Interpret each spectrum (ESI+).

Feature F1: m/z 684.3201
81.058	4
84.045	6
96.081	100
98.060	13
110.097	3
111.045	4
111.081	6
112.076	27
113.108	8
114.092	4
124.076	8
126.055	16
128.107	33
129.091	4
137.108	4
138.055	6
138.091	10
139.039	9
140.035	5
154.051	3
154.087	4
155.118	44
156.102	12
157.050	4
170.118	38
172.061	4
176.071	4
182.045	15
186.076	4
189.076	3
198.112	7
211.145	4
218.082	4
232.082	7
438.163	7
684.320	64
Tentative formulas, best first: C28H50N3O16+ (100% of fragment height). The first would be C28H49N3O16 as [M+H]+. Under C28H50N3O16+: main product ions: 438.163 C17H28NO12+, 232.082 C9H14NO6+, 211.145 C11H19N2O2+, 198.112 C10H16NO3+, 186.076 C8H12NO4+, 182.045 C8H8NO4+, 172.061 C7H10NO4+, 170.118 C9H16NO2+, 156.102 C8H14NO2+, 155.118 C8H15N2O+, 140.035 C6H6NO3+, 139.039 C7H7O3+, 138.091 C8H12NO+, 138.055 C7H8NO2+, 137.108 C8H13N2+, 129.091 C7H13O2+, 128.107 C7H14NO+, 126.055 C6H8NO2+, 124.076 C7H10NO+, 114.092 C6H12NO+, 113.108 C6H13N2+, 112.076 C6H10NO+, 111.081 C7H11O+, 98.060 C5H8NO+, 96.081 C6H10N+, 84.045 C4H6NO+. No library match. RT 135 s.

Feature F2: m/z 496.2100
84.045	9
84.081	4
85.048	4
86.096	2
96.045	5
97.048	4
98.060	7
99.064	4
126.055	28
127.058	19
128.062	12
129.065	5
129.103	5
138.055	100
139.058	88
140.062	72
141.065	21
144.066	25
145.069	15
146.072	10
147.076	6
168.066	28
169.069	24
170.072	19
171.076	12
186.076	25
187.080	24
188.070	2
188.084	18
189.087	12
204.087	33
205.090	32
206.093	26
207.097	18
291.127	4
Small ions: 168.066 C8H10NO3+, 144.066 C6H10NO3+, 138.055 C7H8NO2+, 126.055 C6H8NO2+, 98.060 C5H8NO+, 84.045 C4H6NO+. No formula scored well. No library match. RT 150 s.

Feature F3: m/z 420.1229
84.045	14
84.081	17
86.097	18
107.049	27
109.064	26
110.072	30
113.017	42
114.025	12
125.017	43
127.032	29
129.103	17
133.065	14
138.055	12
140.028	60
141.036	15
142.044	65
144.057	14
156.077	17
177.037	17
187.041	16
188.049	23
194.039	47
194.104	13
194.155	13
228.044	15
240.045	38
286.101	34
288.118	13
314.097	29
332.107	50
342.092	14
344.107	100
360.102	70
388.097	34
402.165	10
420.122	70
Mass differences fit CH4O to 388.097, C2H4O2 to 360.102. Tentative formulas, best first: C19H22N3O6S+ (100% of fragment height). The first would be C19H21N3O6S as [M+H]+. Under C19H22N3O6S+: assigned ions: 388.097 C18H18N3O5S+, 360.102 C17H18N3O4S+, 344.107 C17H18N3O3S+, 342.092 C17H16N3O3S+, 332.107 C16H18N3O3S+, 314.097 C16H16N3O2S+, 288.118 C15H18N3OS+, 286.101 C15H16N3OS+, 194.039 C8H8N3OS+, 177.037 C10H9OS+, 156.077 C6H10N3O2+, 142.044 C5H8N3S+, 140.028 C5H6N3S+, 138.055 C7H8NO2+, 133.065 C9H9O+, 129.103 C6H13N2O+, 127.032 C5H7N2S+, 125.017 C5H5N2S+, 113.017 C4H5N2S+, 110.072 C5H8N3+, 107.049 C7H7O+, 86.097 C5H12N+, 84.081 C5H10N+, 84.045 C4H6NO+. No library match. RT 147 s.

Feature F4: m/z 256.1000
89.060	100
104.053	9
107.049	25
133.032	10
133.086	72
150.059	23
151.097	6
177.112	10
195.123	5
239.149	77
Small ions: 107.049 C7H7O+, 89.060 C4H9O2+. No formula scored well. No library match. RT 143 s.

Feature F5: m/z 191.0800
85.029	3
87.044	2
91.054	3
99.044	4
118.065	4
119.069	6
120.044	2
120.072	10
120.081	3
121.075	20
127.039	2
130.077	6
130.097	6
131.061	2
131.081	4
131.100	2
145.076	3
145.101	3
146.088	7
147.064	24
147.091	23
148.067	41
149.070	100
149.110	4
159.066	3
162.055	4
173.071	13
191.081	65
Likely formula C10H10N2O2 ([M+H]+, ion C10H11N2O2+). RT 151 s.
Peak assignments: m/z 191.081 precursor | m/z 173.071 C10H9N2O+ loss of H2O | m/z 149.070 C8H9N2O+ loss of C2H2O | m/z 147.091 C9H11N2+ loss of CO2 | m/z 121.075 C7H9N2+ loss of C3H2O2 | m/z 118.065 C8H8N+ loss of C2H3NO2 | m/z 99.044 C5H7O2+ loss of C5H4N2

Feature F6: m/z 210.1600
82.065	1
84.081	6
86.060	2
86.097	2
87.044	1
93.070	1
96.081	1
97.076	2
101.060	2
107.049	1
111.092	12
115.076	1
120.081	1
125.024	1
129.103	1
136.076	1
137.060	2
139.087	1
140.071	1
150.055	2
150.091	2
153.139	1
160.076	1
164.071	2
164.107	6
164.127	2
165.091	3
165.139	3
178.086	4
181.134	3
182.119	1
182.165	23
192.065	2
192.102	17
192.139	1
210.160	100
Best ion formula, uncertain: C11H20N3O+. This ion alone may not settle the call. RT 139 s.
Peak assignments: m/z 210.160 precursor | m/z 182.165 C10H20N3+ loss of CO | m/z 181.134 C10H17N2O+ loss of CH3N | m/z 165.139 C10H17N2+ loss of CH3NO | m/z 164.107 C10H14NO+ loss of CH6N2 | m/z 153.139 C9H17N2+ loss of C2H3NO | m/z 150.091 C9H12NO+ loss of C2H8N2 | m/z 139.087 C7H11N2O+ loss of C4H9N | m/z 136.076 C8H10NO+ loss of C3H10N2 | m/z 111.092 C6H11N2+ loss of C5H9NO | m/z 107.049 C7H7O+ loss of C4H13N3 | m/z 97.076 C5H9N2+ loss of C6H11NO | m/z 96.081 C6H10N+ loss of C5H10N2O | m/z 93.070 C7H9+ loss of C4H11N3O | m/z 86.097 C5H12N+ loss of C6H8N2O | m/z 86.060 C4H8NO+ loss of C7H12N2 | m/z 84.081 C5H10N+ loss of C6H10N2O | m/z 82.065 C5H8N+ loss of C6H12N2O

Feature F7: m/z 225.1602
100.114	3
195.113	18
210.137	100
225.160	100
Best ion formula, uncertain: C12H21N2O2+. RT 135 s.
Peak assignments: m/z 225.160 precursor | m/z 210.137 C11H18N2O2+• | m/z 195.113 C10H15N2O2+ loss of C2H6

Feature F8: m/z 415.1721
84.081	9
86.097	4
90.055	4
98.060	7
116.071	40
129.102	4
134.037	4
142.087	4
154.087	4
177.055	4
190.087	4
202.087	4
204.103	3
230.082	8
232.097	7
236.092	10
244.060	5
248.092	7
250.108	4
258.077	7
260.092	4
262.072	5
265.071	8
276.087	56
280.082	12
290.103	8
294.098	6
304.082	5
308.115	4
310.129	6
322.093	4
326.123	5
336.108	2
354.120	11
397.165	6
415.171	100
Reads as metal adduct ion. RT 136 s.

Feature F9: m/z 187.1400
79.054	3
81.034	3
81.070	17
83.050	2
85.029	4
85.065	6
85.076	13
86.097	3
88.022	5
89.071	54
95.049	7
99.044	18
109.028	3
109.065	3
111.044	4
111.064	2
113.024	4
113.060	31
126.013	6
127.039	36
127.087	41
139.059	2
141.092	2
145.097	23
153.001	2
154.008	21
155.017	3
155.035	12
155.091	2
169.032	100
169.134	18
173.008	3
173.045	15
No formula scored well. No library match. RT 149 s.

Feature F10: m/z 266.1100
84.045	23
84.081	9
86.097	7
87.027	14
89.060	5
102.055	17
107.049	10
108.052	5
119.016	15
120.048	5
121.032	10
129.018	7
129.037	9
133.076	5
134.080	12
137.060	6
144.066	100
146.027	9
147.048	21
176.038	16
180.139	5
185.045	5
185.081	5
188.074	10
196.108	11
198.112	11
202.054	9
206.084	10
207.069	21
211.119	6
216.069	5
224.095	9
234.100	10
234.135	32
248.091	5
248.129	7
Small ions: 144.066 C6H10NO3+, 129.018 C5H5O4+, 107.049 C7H7O+, 102.055 C4H8NO2+, 89.060 C4H9O2+, 86.097 C5H12N+, 84.081 C5H10N+, 84.045 C4H6NO+. No formula scored well. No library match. RT 141 s.

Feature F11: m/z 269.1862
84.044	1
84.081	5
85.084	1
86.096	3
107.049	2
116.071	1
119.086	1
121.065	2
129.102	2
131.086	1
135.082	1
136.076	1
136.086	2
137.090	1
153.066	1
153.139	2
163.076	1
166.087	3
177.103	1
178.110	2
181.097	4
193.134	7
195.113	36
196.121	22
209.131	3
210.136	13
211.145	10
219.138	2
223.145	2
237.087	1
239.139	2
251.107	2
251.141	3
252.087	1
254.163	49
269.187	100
Best ion formula, uncertain: C14H25N2O3+. RT 142 s.
Peak assignments: m/z 269.187 precursor | m/z 254.163 C13H22N2O3+• | m/z 239.139 C12H19N2O3+ loss of C2H6 | m/z 223.145 C12H19N2O2+ loss of C2H6O | m/z 211.145 C11H19N2O2+ loss of C3H6O | m/z 210.136 C11H18N2O2+• | m/z 196.121 C10H16N2O2+• | m/z 195.113 C10H15N2O2+ loss of C4H10O | m/z 193.134 C11H17N2O+ loss of C3H8O2 | m/z 181.097 C9H13N2O2+ loss of C5H12O | m/z 166.087 C9H12NO2+ loss of C5H13NO | m/z 153.139 C9H17N2+ loss of C5H8O3 | m/z 129.102 C6H13N2O+ loss of C8H12O2 | m/z 121.065 C8H9O+ loss of C6H16N2O2 | m/z 107.049 C7H7O+ loss of C7H18N2O2 | m/z 86.096 C5H12N+ loss of C9H13NO3 | m/z 84.081 C5H10N+ loss of C9H15NO3

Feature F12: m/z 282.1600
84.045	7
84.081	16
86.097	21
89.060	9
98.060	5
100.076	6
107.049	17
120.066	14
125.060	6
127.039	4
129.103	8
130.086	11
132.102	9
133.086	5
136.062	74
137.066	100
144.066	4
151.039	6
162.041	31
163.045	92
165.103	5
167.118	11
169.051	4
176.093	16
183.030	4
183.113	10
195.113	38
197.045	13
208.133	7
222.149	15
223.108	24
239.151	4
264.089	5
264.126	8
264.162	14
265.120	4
Small ions: 167.118 C9H15N2O+, 133.086 C6H13O3+, 132.102 C6H14NO2+, 130.086 C6H12NO2+, 129.103 C6H13N2O+, 120.066 C4H10NO3+, 107.049 C7H7O+, 100.076 C5H10NO+, 89.060 C4H9O2+, 86.097 C5H12N+, 84.081 C5H10N+, 84.045 C4H6NO+. No formula scored well. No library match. RT 144 s.

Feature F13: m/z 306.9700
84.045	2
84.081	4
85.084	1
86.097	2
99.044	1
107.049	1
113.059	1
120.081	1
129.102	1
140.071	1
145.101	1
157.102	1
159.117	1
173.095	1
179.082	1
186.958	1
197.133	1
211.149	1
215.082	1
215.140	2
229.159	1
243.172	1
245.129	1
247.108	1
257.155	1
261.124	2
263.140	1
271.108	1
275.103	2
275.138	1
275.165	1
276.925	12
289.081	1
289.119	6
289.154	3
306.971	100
Small ions: 99.044 C5H7O2+, 86.097 C5H12N+, 84.081 C5H10N+, 84.045 C4H6NO+. No formula scored well. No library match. RT 158 s.

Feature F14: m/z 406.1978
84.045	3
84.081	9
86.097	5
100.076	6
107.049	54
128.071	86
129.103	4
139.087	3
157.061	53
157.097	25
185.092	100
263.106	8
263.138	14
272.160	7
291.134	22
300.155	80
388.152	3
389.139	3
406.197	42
Tentative formulas, best first: C20H28N3O6+ (96% of fragment height). The first would be C20H27N3O6 as [M+H]+. Under C20H28N3O6+: main product ions: 300.155 C13H22N3O5+, 291.134 C15H19N2O4+, 272.160 C12H22N3O4+, 263.138 C14H19N2O3+, 263.106 C18H15O2+, 185.092 C8H13N2O3+, 157.097 C7H13N2O2+, 157.061 C6H9N2O3+, 128.071 C6H10NO2+, 107.049 C7H7O+, 100.076 C5H10NO+, 86.097 C5H12N+, 84.081 C5H10N+. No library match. RT 139 s.

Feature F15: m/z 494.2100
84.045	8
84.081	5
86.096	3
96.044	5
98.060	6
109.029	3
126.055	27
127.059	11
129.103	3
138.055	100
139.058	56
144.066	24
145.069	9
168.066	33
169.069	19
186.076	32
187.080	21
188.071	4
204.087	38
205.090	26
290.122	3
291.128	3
Small ions: 168.066 C8H10NO3+, 144.066 C6H10NO3+, 138.055 C7H8NO2+, 126.055 C6H8NO2+, 98.060 C5H8NO+, 96.044 C5H6NO+, 84.045 C4H6NO+. No formula scored well. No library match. RT 151 s.

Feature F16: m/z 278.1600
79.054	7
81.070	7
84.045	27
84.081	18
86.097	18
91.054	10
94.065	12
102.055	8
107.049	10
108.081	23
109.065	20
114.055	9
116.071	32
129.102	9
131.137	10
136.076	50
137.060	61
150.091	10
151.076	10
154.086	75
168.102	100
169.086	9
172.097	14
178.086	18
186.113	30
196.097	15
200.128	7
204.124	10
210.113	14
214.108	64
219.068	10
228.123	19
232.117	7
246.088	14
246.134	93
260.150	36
Likely formula C12H23NO6 ([M+H]+, ion C12H24NO6+). RT 157 s.
Peak assignments: m/z 260.150 C12H22NO5+ loss of H2O | m/z 246.134 C11H20NO5+ loss of CH4O | m/z 228.123 C11H18NO4+ loss of CH6O2 | m/z 214.108 C10H16NO4+ loss of C2H8O2 | m/z 210.113 C11H16NO3+ loss of CH8O3 | m/z 204.124 C9H18NO4+ loss of C3H6O2 | m/z 200.128 C10H18NO3+ loss of C2H6O3 | m/z 196.097 C10H14NO3+ loss of C2H10O3 | m/z 186.113 C9H16NO3+ loss of C3H8O3 | m/z 178.086 C10H12NO2+ loss of C2H12O4 | m/z 172.097 C8H14NO3+ loss of C4H10O3 | m/z 169.086 C9H13O3+ loss of C3H11NO3 | m/z 168.102 C9H14NO2+ loss of C3H10O4 | m/z 151.076 C9H11O2+ loss of C3H13NO4 | m/z 150.091 C9H12NO+ loss of C3H12O5 | m/z 137.060 C8H9O2+ loss of C4H15NO4 | m/z 136.076 C8H10NO+ loss of C4H14O5 | m/z 116.071 C5H10NO2+ loss of C7H14O4 | m/z 114.055 C5H8NO2+ loss of C7H16O4 | m/z 109.065 C7H9O+ loss of C5H15NO5 | m/z 108.081 C7H10N+ loss of C5H14O6 | m/z 107.049 C7H7O+ loss of C5H17NO5 | m/z 102.055 C4H8NO2+ loss of C8H16O4 | m/z 94.065 C6H8N+ loss of C6H16O6 | m/z 91.054 C7H7+ loss of C5H17NO6 | m/z 86.097 C5H12N+ loss of C7H12O6 | m/z 84.081 C5H10N+ loss of C7H14O6 | m/z 84.045 C4H6NO+ loss of C8H18O5 | m/z 81.070 C6H9+ loss of C6H15NO6 | m/z 79.054 C6H7+ loss of C6H17NO6

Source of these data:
Source given for the study: environmental samples
Acquired on: Q Exactive
Study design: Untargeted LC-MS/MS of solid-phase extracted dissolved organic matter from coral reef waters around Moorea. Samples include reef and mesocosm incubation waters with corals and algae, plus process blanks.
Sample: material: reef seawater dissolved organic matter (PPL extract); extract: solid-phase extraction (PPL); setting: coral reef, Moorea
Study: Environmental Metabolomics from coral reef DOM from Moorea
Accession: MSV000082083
